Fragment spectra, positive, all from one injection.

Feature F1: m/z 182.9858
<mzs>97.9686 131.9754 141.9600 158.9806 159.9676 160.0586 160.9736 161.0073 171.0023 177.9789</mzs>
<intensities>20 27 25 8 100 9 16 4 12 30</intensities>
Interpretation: Reads as inorganic or metal-containing ion. Retention time: 0.8 min.

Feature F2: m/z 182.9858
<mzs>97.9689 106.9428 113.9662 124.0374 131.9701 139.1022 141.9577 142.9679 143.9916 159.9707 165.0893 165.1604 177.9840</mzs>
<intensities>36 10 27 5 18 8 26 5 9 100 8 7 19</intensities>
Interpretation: Reads as inorganic or metal-containing ion. Retention time: 0.8 min.

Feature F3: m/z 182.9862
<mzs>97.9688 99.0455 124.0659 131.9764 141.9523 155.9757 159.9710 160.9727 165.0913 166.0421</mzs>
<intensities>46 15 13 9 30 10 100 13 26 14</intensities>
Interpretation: Reads as inorganic or metal-containing ion. A better scan would help confirm this. Retention time: 0.8 min.

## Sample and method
Acquired on: maXis
Preparation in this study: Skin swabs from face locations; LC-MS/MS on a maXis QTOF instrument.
Run type: pooled QC
Title: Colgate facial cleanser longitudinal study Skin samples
Keywords: Facial cleanser, skin, temporal
